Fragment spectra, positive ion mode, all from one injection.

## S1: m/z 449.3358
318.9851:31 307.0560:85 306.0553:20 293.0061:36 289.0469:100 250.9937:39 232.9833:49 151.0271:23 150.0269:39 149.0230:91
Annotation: Tentative composition C26H45N2O4+. A better scan would help confirm this. Retention time: 1789 s.

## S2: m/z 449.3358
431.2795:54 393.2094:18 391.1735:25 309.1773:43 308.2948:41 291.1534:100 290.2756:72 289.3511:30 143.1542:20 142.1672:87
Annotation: Tentative composition C26H45N2O4+. A better scan would help confirm this. Some main peaks are unassigned, so the spectrum may be mixed. Retention time: 1790 s.

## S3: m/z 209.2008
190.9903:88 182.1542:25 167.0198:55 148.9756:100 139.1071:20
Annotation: Composition C13H25N2+; not identified further. A better scan would help confirm this. Some main peaks are unassigned, so the spectrum may be mixed. Retention time: 1792 s.

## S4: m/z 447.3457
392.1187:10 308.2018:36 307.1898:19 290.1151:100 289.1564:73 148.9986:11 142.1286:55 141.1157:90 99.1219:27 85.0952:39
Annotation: Tentative composition C28H47O4+. Some main peaks are unassigned, so the spectrum may be mixed. Retention time: 1792 s.

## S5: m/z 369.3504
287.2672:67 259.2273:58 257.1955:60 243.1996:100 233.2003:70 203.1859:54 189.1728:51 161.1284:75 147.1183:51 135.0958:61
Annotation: Tentative composition C27H45+. A better scan would help confirm this. Some main peaks are unassigned, so the spectrum may be mixed. Retention time: 1795 s.

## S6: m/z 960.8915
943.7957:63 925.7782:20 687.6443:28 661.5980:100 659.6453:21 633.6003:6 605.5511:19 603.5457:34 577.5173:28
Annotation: Composition C61H118NO6+; not identified further. Retention time: 1797 s.

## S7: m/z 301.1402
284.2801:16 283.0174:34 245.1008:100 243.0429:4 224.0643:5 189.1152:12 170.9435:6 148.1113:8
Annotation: Tentative composition C16H22NaO4+. A better scan would help confirm this. Retention time: 1798 s.

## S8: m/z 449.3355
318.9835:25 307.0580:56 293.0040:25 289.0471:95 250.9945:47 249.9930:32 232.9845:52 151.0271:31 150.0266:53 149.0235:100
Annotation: Tentative composition C26H45N2O4+. A better scan would help confirm this. Retention time: 1801 s.

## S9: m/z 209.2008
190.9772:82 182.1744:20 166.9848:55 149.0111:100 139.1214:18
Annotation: Composition C13H25N2+; not identified further. A better scan would help confirm this. Some main peaks are unassigned, so the spectrum may be mixed. Retention time: 1804 s.

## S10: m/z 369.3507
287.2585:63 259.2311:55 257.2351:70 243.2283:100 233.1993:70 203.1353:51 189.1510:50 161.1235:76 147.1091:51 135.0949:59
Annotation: Composition C27H45+; not identified further. A better scan would help confirm this. Some main peaks are unassigned, so the spectrum may be mixed. Retention time: 1806 s.

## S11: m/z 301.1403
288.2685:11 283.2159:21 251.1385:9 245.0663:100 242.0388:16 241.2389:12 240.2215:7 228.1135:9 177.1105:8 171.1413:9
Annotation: Tentative composition C16H22NaO4+. A better scan would help confirm this. Retention time: 1810 s.

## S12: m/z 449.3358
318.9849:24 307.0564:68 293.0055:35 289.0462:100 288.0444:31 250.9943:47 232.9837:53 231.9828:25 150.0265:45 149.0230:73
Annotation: Tentative composition C26H45N2O4+. A better scan would help confirm this. Retention time: 1813 s.

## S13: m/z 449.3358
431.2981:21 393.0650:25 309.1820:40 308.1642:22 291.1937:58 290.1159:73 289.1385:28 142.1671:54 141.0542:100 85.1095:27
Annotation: Tentative composition C26H45N2O4+. Some main peaks are unassigned, so the spectrum may be mixed. Retention time: 1814 s.

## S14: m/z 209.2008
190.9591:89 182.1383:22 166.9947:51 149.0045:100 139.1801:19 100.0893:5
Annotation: Composition C13H25N2+; not identified further. A better scan would help confirm this. Some main peaks are unassigned, so the spectrum may be mixed. Retention time: 1814 s.

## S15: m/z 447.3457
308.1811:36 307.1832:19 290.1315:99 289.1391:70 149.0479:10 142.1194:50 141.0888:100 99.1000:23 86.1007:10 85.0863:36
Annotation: Tentative composition C28H47O4+. A better scan would help confirm this. Some main peaks are unassigned, so the spectrum may be mixed. Retention time: 1815 s.

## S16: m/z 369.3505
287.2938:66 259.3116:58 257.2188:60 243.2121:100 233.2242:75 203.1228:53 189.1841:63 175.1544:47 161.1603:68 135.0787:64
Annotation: Composition C27H45+; not identified further. A better scan would help confirm this. Some main peaks are unassigned, so the spectrum may be mixed. Retention time: 1821 s.

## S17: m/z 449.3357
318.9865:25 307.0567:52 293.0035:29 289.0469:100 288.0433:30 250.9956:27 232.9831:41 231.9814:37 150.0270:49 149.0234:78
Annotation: Tentative composition C26H45N2O4+. A better scan would help confirm this. Retention time: 1826 s.

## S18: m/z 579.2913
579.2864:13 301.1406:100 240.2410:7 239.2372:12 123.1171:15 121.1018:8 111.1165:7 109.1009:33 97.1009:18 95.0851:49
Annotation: Tentative composition C32H44NaO8+. Retention time: 1831 s.
Fragment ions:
95.0851 C7H11+
97.1009 C7H13+
109.1009 C8H13+
111.1165 C8H15+
121.1018 C9H13+
123.1171 C9H15+
239.2372 C16H31O+
301.1406 C16H22NaO4+
579.2864 precursor

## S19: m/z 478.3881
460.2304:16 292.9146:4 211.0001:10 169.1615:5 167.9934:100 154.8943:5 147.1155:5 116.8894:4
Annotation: Tentative composition C29H52NO4+. A better scan would help confirm this. Some main peaks are unassigned, so the spectrum may be mixed. Retention time: 1840 s.

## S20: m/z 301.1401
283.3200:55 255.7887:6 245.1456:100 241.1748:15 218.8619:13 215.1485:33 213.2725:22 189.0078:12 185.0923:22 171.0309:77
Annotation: Composition C16H22NaO4+; not identified further. A better scan would help confirm this. Retention time: 1843 s.

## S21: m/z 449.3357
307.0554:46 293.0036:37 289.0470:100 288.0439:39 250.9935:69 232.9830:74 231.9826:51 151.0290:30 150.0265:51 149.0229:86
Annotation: Tentative composition C26H45N2O4+. A better scan would help confirm this. Retention time: 1846 s.

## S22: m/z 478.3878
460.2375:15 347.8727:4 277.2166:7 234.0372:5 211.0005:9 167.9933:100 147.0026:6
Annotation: Tentative composition C29H52NO4+. A better scan would help confirm this. Some main peaks are unassigned, so the spectrum may be mixed. Retention time: 1860 s.

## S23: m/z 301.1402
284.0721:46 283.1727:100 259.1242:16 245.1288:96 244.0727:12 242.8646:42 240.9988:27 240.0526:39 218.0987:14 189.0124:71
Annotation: Tentative composition C16H22NaO4+. A better scan would help confirm this. Retention time: 1863 s.

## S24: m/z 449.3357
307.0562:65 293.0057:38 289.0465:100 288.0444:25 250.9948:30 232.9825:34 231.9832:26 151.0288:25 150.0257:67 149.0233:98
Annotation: Tentative composition C26H45N2O4+. A better scan would help confirm this. Retention time: 1865 s.

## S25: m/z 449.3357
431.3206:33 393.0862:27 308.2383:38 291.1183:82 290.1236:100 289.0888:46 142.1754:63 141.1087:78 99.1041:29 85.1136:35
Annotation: Tentative composition C26H45N2O4+. Some main peaks are unassigned, so the spectrum may be mixed. Retention time: 1866 s.

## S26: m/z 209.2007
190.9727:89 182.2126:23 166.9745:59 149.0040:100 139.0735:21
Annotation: Reads as siloxane background ion. A better scan would help confirm this. Retention time: 1867 s.

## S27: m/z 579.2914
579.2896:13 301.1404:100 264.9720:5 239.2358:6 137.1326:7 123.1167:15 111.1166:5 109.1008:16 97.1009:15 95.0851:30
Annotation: Tentative composition C32H44NaO8+. Retention time: 1868 s.
Fragment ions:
95.0851 C7H11+
97.1009 C7H13+
109.1008 C8H13+
111.1166 C8H15+
123.1167 C9H15+
137.1326 C10H17+
239.2358 C16H31O+
301.1404 C16H22NaO4+
579.2896 precursor

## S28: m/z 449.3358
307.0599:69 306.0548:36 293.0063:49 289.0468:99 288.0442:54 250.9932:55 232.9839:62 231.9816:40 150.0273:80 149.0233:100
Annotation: Tentative composition C26H45N2O4+. A better scan would help confirm this. Retention time: 1877 s.

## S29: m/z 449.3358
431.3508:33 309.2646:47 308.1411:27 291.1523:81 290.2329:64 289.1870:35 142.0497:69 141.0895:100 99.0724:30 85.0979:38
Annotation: Tentative composition C26H45N2O4+. A better scan would help confirm this. Some main peaks are unassigned, so the spectrum may be mixed. Retention time: 1878 s.

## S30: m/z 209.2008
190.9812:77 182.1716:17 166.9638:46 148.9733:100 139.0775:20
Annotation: Reads as siloxane background ion. A better scan would help confirm this. Retention time: 1879 s.

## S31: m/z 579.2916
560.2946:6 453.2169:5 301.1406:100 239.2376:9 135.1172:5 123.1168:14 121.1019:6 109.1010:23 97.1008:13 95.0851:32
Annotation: Tentative composition C32H44NaO8+. Retention time: 1880 s.
Fragment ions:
95.0851 C7H11+
97.1008 C7H13+
109.1010 C8H13+
121.1019 C9H13+
123.1168 C9H15+
135.1172 C10H15+
239.2376 C16H31O+
301.1406 C16H22NaO4+

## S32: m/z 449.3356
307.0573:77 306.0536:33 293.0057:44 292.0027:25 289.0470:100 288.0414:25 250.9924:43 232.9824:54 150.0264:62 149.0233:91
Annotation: Tentative composition C26H45N2O4+. A better scan would help confirm this. Retention time: 1889 s.

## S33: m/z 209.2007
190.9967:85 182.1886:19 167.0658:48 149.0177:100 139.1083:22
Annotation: Tentative composition C13H25N2+. Possibly formed in the source. Some main peaks are unassigned, so the spectrum may be mixed. Retention time: 1890 s.

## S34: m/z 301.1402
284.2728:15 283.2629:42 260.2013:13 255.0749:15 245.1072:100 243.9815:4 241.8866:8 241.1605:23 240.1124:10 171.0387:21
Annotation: Tentative composition C16H22NaO4+. A better scan would help confirm this. Retention time: 1898 s.

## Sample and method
Source: Homo sapiens
Sample: material: plasma; extract: modified Folch chloroform/methanol; method: LC-MS positive mode, Orbitrap Velos, CSH column
Data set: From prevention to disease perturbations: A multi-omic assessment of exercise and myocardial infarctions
